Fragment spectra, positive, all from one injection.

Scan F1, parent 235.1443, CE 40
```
72.0814 48.1 (C4H10N+)
84.9603 5.5
86.0970 91.5 (C5H12N+)
88.0762 7.1 (C4H10NO+)
118.0860 4.8 (C5H12NO2+)
119.0494 5.2 (C8H7O+)
146.0603 6.4 (C9H8NO+)
147.0441 6.9 (C9H7O2+)
160.0759 15.8 (C10H10NO+)
177.0552 4.3
207.0552 4.3
218.1178 11.9 (C13H16NO2+)
220.9070 6.1
235.1445 100.0 (C13H19N2O2+ (precursor))
```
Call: [M+H]+ of C13H18N2O2; a weak lead is CC(O)CNCCc1c[nH]c2ccc(O)cc12 or something close to it. The spectrum may be mixed. Observed at 4.9 min.
Candidates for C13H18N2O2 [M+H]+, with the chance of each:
CC(O)CNCCc1c[nH]c2ccc(O)cc12: 0.13
CC(CO)NCCc1c[nH]c2ccc(O)cc12: 0.13
none of these: 0.74

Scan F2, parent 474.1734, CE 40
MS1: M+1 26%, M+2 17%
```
132.0423 17.8
134.0580 3.7
151.0615 7.4
194.0675 4.6
242.0926 4.7 (C13H12N3O2+)
257.1034 4.5
259.1190 10.1
284.1143 9.0
302.1247 10.2
327.1196 5.4
345.1303 100.0 (C15H17N6O4+)
346.1331 4.0
474.1756 22.6 (C20H24N7O7+ (precursor))
```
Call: Likely Folinic acid, Nc1nc(=O)c2c([nH]1)NCC(CNc1ccc(C(=O)NC(CCC(=O)O)C(=O)O)cc1)N2C=O (C20H23N7O7, [M+H]+). Observed at 4.9 min.
Candidates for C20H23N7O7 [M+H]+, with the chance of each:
Folinic acid, Nc1nc(=O)c2c([nH]1)NCC(CNc1ccc(C(=O)NC(CCC(=O)O)C(=O)O)cc1)N2C=O: 0.71
none of these: 0.29

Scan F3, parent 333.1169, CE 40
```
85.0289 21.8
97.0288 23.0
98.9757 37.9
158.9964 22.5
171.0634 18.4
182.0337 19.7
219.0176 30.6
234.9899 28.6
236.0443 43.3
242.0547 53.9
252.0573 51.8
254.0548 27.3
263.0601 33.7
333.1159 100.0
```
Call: The ion is C12H22NaO9+. A better scan would help confirm this. The spectrum may be mixed. Observed at 4.9 min.

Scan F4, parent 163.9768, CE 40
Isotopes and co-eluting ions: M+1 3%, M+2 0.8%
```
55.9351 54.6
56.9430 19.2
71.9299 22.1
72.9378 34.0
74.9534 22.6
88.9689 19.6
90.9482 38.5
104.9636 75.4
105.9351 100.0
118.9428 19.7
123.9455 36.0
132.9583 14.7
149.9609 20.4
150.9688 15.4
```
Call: Likely inorganic or metal-containing ion. Observed at 4.9 min.

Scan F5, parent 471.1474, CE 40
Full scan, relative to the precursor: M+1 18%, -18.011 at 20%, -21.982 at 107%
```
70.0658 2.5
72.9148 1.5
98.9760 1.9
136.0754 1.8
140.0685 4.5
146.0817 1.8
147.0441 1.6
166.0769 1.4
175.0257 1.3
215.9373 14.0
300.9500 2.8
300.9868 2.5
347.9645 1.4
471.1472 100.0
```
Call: Fragments with one fitting formula: 146.0817 C6H12NO3+, 70.0658 C4H8N+. Observed at 4.9 min.

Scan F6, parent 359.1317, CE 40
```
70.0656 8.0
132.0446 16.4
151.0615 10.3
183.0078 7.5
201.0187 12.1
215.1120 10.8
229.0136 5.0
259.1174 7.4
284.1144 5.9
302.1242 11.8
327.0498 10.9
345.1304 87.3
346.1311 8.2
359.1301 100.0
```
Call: Fragments with one fitting formula: 70.0656 C4H8N+. The spectrum may be mixed. Observed at 4.9 min.

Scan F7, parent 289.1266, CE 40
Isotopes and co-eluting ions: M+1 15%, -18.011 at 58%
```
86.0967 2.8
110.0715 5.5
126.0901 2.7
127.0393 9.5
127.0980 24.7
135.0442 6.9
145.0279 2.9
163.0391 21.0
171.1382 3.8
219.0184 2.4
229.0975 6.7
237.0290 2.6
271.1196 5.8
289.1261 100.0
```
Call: Fragments with one fitting formula: 127.0980 C5H11N4+, 127.0393 C6H7O3+, 110.0715 C5H8N3+, 86.0967 C5H12N+. Observed at 4.9 min.

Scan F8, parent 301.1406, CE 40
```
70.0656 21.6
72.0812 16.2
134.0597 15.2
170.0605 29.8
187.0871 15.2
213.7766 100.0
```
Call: Fragments with one fitting formula: 72.0812 C4H10N+, 70.0656 C4H8N+. The spectrum may be mixed. Observed at 4.9 min.

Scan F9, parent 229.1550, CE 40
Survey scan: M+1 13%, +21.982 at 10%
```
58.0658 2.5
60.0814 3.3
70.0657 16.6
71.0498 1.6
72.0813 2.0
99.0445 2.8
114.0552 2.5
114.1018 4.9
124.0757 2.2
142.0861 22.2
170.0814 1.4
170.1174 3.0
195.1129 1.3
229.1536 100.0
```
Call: Tentative formulas, best first: C11H21N2O3+ (score 0.61, explains 75%). If right, neutral C11H20N2O3, [M+H]+. Under C11H21N2O3+: peaks explained: 195.1129 C10H15N2O2+, 170.1174 C9H16NO2+, 170.0814 C8H12NO3+, 142.0861 C7H12NO2+, 124.0757 C7H10NO+, 114.0552 C5H8NO2+, 99.0445 C5H7O2+, 72.0813 C4H10N+, 71.0498 C4H7O+, 70.0657 C4H8N+, 60.0814 C3H10N+, 58.0658 C3H8N+. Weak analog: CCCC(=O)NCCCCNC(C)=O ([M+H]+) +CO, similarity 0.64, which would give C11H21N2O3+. Observed at 4.9 min.

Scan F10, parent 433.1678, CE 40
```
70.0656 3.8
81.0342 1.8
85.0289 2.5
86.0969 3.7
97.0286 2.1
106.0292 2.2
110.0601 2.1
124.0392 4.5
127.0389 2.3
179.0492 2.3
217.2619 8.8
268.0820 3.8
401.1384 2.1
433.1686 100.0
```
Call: Fragments with one fitting formula: 110.0601 C6H8NO+, 97.0286 C5H5O2+, 86.0969 C5H12N+, 85.0289 C4H5O2+, 81.0342 C5H5O+, 70.0656 C4H8N+. Observed at 4.9 min.

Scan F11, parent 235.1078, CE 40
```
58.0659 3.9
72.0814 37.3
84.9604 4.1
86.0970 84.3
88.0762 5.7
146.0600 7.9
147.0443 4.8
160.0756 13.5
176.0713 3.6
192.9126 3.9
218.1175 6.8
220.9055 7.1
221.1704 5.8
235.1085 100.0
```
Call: Likely formula C12H14N2O3 ([M+H]+, ion C12H15N2O3+). The spectrum may be mixed. Observed at 4.9 min.

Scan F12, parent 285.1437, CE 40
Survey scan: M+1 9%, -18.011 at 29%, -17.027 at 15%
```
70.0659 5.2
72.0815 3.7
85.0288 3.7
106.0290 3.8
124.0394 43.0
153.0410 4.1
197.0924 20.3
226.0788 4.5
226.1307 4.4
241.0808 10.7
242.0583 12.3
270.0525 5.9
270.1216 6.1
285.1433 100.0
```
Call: Tentative formulas, best first: C13H21N2O5+ (score 0.52, explains 61%). If right, neutral C13H20N2O5, [M+H]+. Under C13H21N2O5+: fragment formulas: 197.0924 C9H13N2O3+, 124.0394 C6H6NO2+, 106.0290 C6H4NO+, 85.0288 C4H5O2+, 72.0815 C4H10N+, 70.0659 C4H8N+. Observed at 4.9 min.

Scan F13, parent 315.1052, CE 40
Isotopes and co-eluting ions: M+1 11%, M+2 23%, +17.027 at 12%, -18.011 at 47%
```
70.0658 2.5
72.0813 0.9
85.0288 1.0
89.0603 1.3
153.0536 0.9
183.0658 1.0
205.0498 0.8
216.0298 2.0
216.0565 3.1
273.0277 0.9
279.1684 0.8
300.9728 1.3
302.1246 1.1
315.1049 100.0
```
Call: Mass differences fit C6H10O5 to 153.0536. Fragments with one fitting formula: 89.0603 C4H9O2+, 85.0288 C4H5O2+, 72.0813 C4H10N+, 70.0658 C4H8N+. Observed at 4.9 min.

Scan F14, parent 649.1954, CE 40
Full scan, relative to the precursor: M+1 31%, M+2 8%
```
185.0429 1.5 (C6H10NaO5+)
201.0370 2.9 (C6H10NaO6+)
319.0995 1.6
329.0835 1.6
347.0948 8.2 (C12H20NaO10+)
363.0904 3.7 (C12H20NaO11+)
365.1053 8.1 (C12H22NaO11+)
407.1166 2.0 (C14H24NaO12+)
421.1332 3.4 (C15H26NaO12+)
437.1260 1.2 (C15H26NaO13+)
487.1425 3.9 (C19H28NaO13+)
493.1520 3.8
509.1481 5.4 (C18H30NaO15+)
649.1946 100.0 (C25H38NaO18+ (precursor))
```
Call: [M+Na]+ of C25H38O18; a weak lead is COc1cc(OC2OC(COC3OC(COC4OC(CO)C(O)C(O)C4O)C(O)C(O)C3O)C(O)C(O)C2O)ccc1O or something close to it. Observed at 4.9 min.

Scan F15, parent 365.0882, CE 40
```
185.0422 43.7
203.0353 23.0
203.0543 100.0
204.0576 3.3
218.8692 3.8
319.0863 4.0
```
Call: Not annotated. The spectrum may be mixed. Observed at 4.9 min.

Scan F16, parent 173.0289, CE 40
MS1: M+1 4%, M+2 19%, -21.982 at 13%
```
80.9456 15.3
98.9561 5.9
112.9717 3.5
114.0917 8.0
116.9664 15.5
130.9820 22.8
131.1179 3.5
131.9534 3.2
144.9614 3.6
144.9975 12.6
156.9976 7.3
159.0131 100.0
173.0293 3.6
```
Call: Reads as magnesium adduct ion (MgC4H6N4ONa+). Observed at 4.9 min.

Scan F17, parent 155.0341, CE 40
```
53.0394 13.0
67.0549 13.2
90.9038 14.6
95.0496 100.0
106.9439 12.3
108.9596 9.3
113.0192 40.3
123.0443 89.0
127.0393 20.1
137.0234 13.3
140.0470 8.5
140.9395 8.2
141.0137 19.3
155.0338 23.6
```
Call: Likely formula C7H6O4 ([M+H]+, ion C7H7O4+). The spectrum may be mixed. Observed at 4.9 min.

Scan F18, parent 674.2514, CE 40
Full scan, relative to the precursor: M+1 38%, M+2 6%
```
53.0585 5.7
85.0292 27.5 (C4H5O2+)
91.0402 5.8 (C3H7O3+)
97.0285 7.1 (C5H5O2+)
111.0445 9.5 (C6H7O2+)
139.0392 33.8 (C7H7O3+)
145.0497 15.9 (C6H9O4+)
163.0600 7.4 (C6H11O5+)
171.0654 56.6 (C8H11O4+)
214.1578 100.0
300.9767 19.6
365.8742 6.3
370.4583 6.1
```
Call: Ion formula probably C26H44NO19+. Observed at 4.9 min.
Candidates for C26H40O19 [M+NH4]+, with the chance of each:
COc1cc(OC2OC(COC3OC(COC4OC(CO)C(O)C(O)C4O)C(O)C(O)C3O)C(O)C(O)C2O)cc(OC)c1O: 0.13
none of these: 0.87

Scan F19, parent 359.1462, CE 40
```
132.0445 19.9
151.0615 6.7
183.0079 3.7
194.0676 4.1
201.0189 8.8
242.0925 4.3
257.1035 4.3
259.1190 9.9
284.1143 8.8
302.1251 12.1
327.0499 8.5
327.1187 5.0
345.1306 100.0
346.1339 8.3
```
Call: No confident match or formula. The spectrum may be mixed. Observed at 4.9 min.

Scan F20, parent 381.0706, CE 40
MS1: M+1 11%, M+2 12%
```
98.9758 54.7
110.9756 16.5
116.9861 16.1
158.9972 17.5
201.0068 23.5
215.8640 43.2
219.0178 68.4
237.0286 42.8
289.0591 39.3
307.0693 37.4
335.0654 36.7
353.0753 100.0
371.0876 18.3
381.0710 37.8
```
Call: Mass differences fit CH2O2 to 335.0654, C6H10O5 to 219.0178, C6H12O6 to 201.0068. Observed at 4.9 min.

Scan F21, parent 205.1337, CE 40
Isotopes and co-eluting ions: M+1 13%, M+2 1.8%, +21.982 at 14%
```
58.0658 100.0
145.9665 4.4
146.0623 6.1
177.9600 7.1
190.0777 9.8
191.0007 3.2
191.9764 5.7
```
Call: Fragments with one fitting formula: 58.0658 C3H8N+. Tentative formulas, best first: C12H17N2O+ (score 0.53, explains 36%). If right, neutral C12H16N2O, [M+H]+. Observed at 4.9 min.

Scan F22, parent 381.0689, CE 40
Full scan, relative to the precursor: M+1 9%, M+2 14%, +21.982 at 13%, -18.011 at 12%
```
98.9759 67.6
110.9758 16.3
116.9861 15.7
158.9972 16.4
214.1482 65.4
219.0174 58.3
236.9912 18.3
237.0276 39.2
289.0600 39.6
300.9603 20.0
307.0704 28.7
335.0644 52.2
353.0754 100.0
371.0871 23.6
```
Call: Mass differences fit CO to 353.0754, CH2O2 to 335.0644, C2H2O3 to 307.0704, C6H10O5 to 219.0174. Observed at 4.9 min.

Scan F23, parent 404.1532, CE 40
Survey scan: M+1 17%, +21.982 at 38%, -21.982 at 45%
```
70.0657 2.7 (C4H8N+)
72.0815 1.8 (C4H10N+)
84.0811 2.1 (C5H10N+)
106.0291 4.4 (C6H4NO+)
124.0397 8.4 (C6H6NO2+)
140.0682 4.4 (C5H11NNaO2+)
213.9864 15.8
242.0998 6.2 (C9H17NNaO5+)
268.0821 8.0 (C12H14NO6+)
287.1108 3.1 (C11H20NaO7+)
300.9411 2.3
300.9833 2.2
374.1055 3.2 (C13H21NNaO10+)
404.1526 100.0 (C15H27NNaO10+ (precursor))
```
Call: Ion formula probably C15H27NNaO10+. Observed at 4.9 min.

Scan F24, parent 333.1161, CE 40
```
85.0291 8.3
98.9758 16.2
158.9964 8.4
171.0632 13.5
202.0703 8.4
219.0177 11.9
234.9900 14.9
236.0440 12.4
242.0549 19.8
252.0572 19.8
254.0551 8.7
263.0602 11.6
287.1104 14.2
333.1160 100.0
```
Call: The ion is C12H22NaO9+. A better scan would help confirm this. The spectrum may be mixed. Observed at 4.9 min.

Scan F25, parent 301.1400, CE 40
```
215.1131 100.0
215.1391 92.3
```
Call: Ion formula probably C16H22NaO4+. This ion alone may not settle the call. The spectrum may be mixed. Observed at 4.9 min.

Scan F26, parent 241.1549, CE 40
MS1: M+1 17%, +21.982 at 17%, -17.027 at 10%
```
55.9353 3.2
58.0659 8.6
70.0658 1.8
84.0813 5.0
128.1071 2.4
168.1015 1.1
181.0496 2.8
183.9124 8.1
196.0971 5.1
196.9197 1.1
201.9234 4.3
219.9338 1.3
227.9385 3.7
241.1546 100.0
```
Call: Ion formula probably C12H21N2O3+. Observed at 4.9 min.

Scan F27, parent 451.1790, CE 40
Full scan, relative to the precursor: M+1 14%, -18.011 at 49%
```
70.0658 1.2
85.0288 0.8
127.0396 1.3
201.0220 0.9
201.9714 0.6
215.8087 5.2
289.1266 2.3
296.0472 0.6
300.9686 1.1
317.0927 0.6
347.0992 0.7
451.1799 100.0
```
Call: Mass differences fit C6H10O5 to 289.1266. Fragments with one fitting formula: 127.0396 C6H7O3+, 85.0288 C4H5O2+, 70.0658 C4H8N+. Observed at 4.9 min.

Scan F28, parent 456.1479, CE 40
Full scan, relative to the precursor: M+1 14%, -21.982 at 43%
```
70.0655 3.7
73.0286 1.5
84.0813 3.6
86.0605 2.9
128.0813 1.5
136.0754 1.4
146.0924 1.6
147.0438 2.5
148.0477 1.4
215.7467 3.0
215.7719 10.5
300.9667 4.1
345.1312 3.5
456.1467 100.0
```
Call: The ion is C18H27NNaO11+. This ion alone may not settle the call. Observed at 4.9 min.

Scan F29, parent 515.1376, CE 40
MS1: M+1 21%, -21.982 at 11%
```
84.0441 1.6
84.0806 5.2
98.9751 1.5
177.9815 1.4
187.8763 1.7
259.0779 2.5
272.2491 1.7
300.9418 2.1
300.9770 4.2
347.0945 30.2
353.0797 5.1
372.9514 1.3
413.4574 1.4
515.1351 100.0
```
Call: Fragments with one fitting formula: 84.0806 C5H10N+, 84.0441 C4H6NO+. Observed at 4.9 min.

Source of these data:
Organism: Triticum aestivum
Acquired on: Thermo Q Exactive HF-X Orbitrap
Sample: method: positive polarity, C18; strain: Zhoumai 22; material: grain; extract: 80% methanol; chromatography: Reversed phase; Thermo Hypersil GOLD C18 (100 x 2.1mm, 1.9um); sample source: wheat grains
Data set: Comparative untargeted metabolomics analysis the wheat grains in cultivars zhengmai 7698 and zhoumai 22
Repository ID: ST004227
